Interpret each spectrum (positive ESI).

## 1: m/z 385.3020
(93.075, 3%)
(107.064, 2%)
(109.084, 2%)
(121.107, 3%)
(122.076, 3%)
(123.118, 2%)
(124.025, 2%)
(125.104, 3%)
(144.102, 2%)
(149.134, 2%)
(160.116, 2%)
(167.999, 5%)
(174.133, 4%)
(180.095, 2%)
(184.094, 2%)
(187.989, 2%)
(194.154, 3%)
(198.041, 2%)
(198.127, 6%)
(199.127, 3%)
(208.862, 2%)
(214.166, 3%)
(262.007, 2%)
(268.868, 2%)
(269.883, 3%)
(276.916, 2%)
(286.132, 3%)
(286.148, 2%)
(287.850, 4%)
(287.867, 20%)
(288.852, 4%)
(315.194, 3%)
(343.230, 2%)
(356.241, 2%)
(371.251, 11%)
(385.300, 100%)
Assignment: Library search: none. No formula scored well. Small ions: 149.134 C11H17+, 123.118 C9H15+. Retention 7.6 min.

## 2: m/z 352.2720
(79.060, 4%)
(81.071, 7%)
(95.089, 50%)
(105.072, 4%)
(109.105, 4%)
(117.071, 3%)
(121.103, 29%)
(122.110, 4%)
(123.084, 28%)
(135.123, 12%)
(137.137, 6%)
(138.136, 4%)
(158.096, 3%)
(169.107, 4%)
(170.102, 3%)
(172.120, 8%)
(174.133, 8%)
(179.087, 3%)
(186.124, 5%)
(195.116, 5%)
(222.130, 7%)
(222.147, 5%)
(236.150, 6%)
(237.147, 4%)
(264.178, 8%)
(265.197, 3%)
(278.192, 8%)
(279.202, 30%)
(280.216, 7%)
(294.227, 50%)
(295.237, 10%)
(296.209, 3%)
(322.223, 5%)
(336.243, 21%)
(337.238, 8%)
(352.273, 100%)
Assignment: Tentative composition C17H38NO6+. This spectrum alone may not be enough to confirm it. Retention 7.6 min.

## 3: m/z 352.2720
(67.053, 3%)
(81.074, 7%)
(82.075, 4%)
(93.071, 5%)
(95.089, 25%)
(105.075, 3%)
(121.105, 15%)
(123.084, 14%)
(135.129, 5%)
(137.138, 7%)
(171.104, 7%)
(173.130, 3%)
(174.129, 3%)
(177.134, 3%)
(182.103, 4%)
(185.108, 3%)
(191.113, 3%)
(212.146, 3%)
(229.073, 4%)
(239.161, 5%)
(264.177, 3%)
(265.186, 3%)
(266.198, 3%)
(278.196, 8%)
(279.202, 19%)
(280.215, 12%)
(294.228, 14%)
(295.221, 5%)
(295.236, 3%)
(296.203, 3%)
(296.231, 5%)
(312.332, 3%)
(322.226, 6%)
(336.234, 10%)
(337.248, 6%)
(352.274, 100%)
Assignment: Tentative composition C17H38NO6+. This spectrum alone may not be enough to confirm it. Retention 7.7 min.

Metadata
Species: Rhizoctonia solani
MS platform: Xevo G2 Q-Tof
Preparation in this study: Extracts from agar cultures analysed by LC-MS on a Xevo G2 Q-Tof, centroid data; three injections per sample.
Project: Cocultivos B. velezensis contra patogenos B. glumae, G. graminis y R. solani
